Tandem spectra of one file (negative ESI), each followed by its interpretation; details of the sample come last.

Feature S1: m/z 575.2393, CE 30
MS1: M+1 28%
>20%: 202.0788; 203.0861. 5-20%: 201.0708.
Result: Tentative formulas, best first: C32H35N2O8- 0.42. RT = 8.1 min

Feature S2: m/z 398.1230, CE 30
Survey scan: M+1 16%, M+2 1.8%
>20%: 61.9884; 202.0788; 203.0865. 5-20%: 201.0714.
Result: Tentative formulas, best first: C21H20NO7- 0.22. RT = 8.1 min

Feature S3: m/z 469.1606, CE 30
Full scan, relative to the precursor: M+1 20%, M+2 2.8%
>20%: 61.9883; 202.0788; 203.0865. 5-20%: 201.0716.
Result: Tentative formulas, best first: C24H25N2O8- 0.24. RT = 8.0 min

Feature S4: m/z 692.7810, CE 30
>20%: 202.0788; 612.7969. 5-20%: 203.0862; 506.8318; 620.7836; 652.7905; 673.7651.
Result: Reads as inorganic or metal-containing ion. (p = 0.65). RT = 7.9 min

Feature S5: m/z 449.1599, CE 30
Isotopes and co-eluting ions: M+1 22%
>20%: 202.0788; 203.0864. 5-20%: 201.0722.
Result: Tentative formulas, best first: C18H29N2O9S- 0.50. RT = 8.0 min

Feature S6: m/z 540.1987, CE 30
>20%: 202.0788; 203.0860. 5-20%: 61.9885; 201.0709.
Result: Tentative formulas, best first: C27H30N3O9- 0.46. The spectrum may be mixed. RT = 8.0 min

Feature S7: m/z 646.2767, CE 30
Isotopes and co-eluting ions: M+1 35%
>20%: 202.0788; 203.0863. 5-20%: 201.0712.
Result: Tentative formulas, best first: C33H45NO10P- 0.31. RT = 8.1 min

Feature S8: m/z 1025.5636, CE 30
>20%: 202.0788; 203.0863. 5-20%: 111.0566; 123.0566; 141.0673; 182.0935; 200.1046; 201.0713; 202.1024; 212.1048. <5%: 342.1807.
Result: No annotation. RT = 8.3 min

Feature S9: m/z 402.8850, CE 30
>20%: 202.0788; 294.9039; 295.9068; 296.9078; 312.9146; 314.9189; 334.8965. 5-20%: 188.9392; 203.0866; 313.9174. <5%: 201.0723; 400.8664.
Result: Reads as inorganic or metal-containing ion. (p = 0.80). RT = 7.9 min

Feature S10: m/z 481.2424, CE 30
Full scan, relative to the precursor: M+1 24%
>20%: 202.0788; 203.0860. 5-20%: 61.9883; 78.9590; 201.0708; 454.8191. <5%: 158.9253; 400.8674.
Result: Tentative formulas, best first: C19H38N4O8P- 0.41. RT = 8.1 min

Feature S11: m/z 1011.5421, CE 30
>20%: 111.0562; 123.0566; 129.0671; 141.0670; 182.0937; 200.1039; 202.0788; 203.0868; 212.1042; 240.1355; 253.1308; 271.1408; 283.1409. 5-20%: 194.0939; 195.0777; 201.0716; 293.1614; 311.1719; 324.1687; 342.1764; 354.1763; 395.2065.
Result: No annotation. RT = 8.3 min

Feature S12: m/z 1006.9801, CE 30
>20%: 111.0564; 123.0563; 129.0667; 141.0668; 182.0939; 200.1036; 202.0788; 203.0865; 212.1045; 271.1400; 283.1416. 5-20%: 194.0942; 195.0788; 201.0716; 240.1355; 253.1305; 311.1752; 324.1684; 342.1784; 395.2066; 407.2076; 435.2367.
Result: No confident match or formula. RT = 8.3 min

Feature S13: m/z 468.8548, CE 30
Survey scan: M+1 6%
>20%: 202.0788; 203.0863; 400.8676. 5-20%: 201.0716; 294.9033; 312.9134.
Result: Reads as inorganic or metal-containing ion. (p = 0.80). RT = 7.9 min

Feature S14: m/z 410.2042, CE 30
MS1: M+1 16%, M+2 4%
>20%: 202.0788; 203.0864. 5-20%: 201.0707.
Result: No annotation. RT = 8.1 min

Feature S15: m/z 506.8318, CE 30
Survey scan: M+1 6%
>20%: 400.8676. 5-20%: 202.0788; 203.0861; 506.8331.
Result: Reads as inorganic or metal-containing ion. (p = 0.80). RT = 7.9 min

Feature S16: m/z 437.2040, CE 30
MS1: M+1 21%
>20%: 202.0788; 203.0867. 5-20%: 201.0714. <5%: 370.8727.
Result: Tentative formulas, best first: C20H29N4O7- 0.32. RT = 8.1 min

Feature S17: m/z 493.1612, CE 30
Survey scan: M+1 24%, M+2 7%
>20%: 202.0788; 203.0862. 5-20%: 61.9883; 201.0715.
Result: Tentative formulas, best first: C26H25N2O8- 0.52. RT = 8.0 min

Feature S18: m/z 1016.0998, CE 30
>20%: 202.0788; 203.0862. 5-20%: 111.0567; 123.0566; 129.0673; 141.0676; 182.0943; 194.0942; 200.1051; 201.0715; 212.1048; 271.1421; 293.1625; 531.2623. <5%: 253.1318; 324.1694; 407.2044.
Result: No annotation. The spectrum may be mixed. RT = 8.3 min

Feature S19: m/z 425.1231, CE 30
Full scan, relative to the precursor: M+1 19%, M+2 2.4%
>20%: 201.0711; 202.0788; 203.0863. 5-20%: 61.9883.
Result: Tentative formulas, best first: C17H22N4O7P- 0.70; C15H25N2O10S- 0.28. RT = 8.1 min

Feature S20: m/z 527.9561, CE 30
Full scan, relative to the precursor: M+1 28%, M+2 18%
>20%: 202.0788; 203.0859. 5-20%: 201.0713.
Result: Reads as inorganic or metal-containing ion. A better scan would help confirm this. (p = 0.78). RT = 8.0 min

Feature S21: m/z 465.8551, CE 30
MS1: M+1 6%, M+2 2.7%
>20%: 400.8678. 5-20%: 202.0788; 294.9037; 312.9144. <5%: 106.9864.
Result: Reads as inorganic or metal-containing ion. (p = 0.80). RT = 7.9 min

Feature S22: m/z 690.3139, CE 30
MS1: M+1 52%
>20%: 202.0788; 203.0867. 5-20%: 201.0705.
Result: Tentative formulas, best first: C35H48NO13- 0.43; C32H52NO13S- 0.09. RT = 8.0 min

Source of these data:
MS platform: Thermo Orbitrap Exploris 120
Preparation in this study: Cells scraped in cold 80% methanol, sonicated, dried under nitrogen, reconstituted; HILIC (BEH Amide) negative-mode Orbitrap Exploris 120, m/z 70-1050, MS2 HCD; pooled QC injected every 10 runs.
Sample metadata: run type: pooled QC; chromatography: HILIC; ACQUITY UPLC BEH Amide (150 x 2.1 mm, 1.7 μm); material: Tumor cells
Dataset: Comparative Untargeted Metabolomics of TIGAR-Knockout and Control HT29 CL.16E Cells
